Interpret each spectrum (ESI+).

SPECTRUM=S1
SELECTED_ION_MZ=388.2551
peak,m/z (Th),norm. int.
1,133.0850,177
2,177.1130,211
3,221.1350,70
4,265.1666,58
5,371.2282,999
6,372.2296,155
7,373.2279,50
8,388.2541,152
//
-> [M+NH4]+ of C16H34O9, probably Octaethylene glycol, OCCOCCOCCOCCOCCOCCOCCOCCO. Class: Organooxygen compounds. Retention 4.0 min.
Ranked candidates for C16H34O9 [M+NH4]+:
- Octaethylene glycol, OCCOCCOCCOCCOCCOCCOCCOCCO (89%)
- none of these (11%)
Peaks:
- 133.0850 C6H13O3+ from *CCOCCOCCO
- 177.1130 C8H17O4+ from *CCOCCOCCOCCO
- 371.2282 C16H35O9+ (NH3 lost)
- 388.2541 C16H38NO9+ (precursor)

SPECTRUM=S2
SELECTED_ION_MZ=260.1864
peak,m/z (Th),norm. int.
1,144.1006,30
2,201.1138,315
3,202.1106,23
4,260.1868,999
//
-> Ion formula probably C13H26NO4+. A better scan would help confirm this. Retention 4.3 min.
Peaks:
- 144.1006 C7H14NO2+ (C6H12O2 lost)
- 201.1138 C10H17O4+ (C3H9N lost)
- 260.1868 C13H26NO4+ (precursor)

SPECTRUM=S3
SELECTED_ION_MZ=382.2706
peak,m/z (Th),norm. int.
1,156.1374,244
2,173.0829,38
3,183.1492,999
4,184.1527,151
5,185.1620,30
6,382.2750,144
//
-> Formula candidates: C20H36N3O4+ (75% of fragment height). Retention 4.9 min.

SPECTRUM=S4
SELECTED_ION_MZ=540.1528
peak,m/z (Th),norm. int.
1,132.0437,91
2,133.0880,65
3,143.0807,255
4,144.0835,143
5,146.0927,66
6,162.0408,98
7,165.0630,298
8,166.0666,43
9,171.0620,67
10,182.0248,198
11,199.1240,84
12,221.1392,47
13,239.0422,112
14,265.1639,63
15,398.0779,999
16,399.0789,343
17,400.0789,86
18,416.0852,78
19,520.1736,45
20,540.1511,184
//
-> [M+Na]+ of C23H27N5O7S; probably piperacillin, CCN1CCN(C(=O)NC(C(=O)NC2C(=O)N3C2SC(C)(C)C3C(=O)O)c2ccccc2)C(=O)C1=O or a near isomer. Class: Carboxylic acids and derivatives. Retention 5.4 min.
Ranked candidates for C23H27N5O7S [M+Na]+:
- piperacillin, CCN1CCN(C(=O)NC(C(=O)NC2C(=O)N3C2SC(C)(C)C3C(=O)O)c2ccccc2)C(=O)C1=O (84%)
- none of these (16%)
Peaks:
- 144.0835 C7H14NS+
- 540.1511 C23H27N5NaO7S+ (precursor)

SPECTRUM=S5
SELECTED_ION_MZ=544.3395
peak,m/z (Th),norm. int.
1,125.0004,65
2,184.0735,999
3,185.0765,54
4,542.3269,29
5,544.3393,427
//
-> Tentatively the lipid LPC 20:4 (C28H50NO7P, [M+H]+). Retention 7.7 min.

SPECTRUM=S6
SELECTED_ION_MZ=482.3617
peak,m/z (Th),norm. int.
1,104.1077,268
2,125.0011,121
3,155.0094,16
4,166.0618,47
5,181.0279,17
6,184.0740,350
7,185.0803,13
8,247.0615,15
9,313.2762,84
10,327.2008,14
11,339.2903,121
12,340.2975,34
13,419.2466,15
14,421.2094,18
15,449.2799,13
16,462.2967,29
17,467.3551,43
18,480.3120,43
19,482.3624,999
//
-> Likely the lipid LPC O-16:0 (C24H52NO6P, [M+H]+). Retention 8.2 min.
Peaks:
- 104.1077 C5H14NO+
- 155.0094 C3H8O5P+
- 166.0618 C5H13NO3P+
- 339.2903 C21H39O3+ (C3H14NO3P lost)
- 482.3624 C24H53NO6P+ (precursor)

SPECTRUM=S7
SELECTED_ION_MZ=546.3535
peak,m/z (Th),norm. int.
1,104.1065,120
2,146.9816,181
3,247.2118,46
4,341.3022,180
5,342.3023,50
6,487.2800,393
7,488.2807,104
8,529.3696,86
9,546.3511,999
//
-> Tentatively the lipid LPC 18:0 (C26H54NO7P, [M+Na]+). Retention 8.7 min.
Peaks:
- 104.1065 C5H14NO+
- 146.9816 C2H5NaO4P+
- 341.3022 C21H41O3+
- 342.3023 C20H40NO3+
- 487.2800 C23H45NaO7P+ (C3H9N lost)
- 546.3511 C26H54NNaO7P+ (precursor)

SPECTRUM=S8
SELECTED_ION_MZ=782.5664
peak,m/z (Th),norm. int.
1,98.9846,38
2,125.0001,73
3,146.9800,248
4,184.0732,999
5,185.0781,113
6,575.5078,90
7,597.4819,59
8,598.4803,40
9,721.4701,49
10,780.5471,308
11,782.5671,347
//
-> Ion formula probably C44H81NO8P+. Class: Glycerophospholipids. Retention 9.4 min.
Peaks:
- 575.5078 C37H67O4+
- 782.5671 C44H81NO8P+ (precursor)

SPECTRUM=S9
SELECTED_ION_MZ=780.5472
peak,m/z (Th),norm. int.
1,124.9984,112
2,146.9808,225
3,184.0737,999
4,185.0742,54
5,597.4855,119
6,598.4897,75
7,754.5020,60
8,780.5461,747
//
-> Ion formula probably C42H80NNaO8P+. Class: Glycerophospholipids. Retention 9.5 min.
Peaks:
- 146.9808 C2H5NaO4P+
- 780.5461 C42H80NNaO8P+ (precursor)

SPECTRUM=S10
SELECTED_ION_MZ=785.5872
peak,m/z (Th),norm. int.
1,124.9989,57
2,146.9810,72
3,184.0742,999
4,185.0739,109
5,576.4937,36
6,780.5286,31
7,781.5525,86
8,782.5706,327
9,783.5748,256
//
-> Tentatively the lipid PC 36:3 (C44H82NO8P, [M+H]+). What was isolated is the M+1 isotope of that ion. Retention 9.6 min.

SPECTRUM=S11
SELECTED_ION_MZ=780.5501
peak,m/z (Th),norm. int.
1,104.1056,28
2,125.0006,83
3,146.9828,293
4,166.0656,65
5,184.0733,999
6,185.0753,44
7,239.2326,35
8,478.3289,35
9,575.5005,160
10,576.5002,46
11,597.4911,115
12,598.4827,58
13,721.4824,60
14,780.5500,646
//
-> Ion formula probably C42H80NNaO8P+. Class: Glycerophospholipids. Retention 9.6 min.
Peaks:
- 166.0656 C12H8N+
- 721.4824 C39H71NaO8P+ (C3H9N lost)
- 780.5500 C42H80NNaO8P+ (precursor)

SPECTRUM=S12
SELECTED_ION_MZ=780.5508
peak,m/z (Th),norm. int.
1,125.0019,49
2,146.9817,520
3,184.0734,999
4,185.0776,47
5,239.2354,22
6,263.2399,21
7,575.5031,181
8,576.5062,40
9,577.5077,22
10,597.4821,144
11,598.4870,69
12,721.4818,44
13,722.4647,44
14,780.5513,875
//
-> Ion formula probably C42H80NNaO8P+. Class: Glycerophospholipids. Retention 10.1 min.
Peaks:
- 146.9817 C2H5NaO4P+
- 721.4818 C39H71NaO8P+ (C3H9N lost)
- 780.5513 C42H80NNaO8P+ (precursor)

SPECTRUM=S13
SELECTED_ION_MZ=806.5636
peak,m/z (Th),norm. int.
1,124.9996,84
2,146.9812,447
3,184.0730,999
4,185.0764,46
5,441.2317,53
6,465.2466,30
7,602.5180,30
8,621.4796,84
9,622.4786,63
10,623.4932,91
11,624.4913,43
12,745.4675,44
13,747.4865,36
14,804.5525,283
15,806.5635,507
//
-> C46H81NO8P+; most likely C46H80NO8P as [M+H]+. No structure assigned. A better scan would help confirm this. Retention 10.5 min.

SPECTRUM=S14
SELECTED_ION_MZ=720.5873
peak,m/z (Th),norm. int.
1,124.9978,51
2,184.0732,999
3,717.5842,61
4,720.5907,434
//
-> C40H83NO7P+; most likely C40H82NO7P as [M+H]+. No structure assigned. Class: Glycerophospholipids. Retention 10.6 min.

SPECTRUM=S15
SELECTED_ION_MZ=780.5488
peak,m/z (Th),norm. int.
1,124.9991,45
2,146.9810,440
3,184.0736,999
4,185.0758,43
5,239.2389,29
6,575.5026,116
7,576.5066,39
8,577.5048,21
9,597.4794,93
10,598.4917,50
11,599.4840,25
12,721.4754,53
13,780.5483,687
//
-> Ion formula probably C42H80NNaO8P+. Class: Glycerophospholipids. Retention 10.6 min.
Peaks:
- 146.9810 C2H5NaO4P+
- 721.4754 C39H71NaO8P+ (C3H9N lost)
- 780.5483 C42H80NNaO8P+ (precursor)

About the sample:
Organism: Homo sapiens
Mass spectrometer: maXis
Material: lung tissue
Extract: ethyl acetate:methanol:water 2:2:1
Clinical group: cystic fibrosis
Dataset: Cystic Fibrosis Human lung tissue
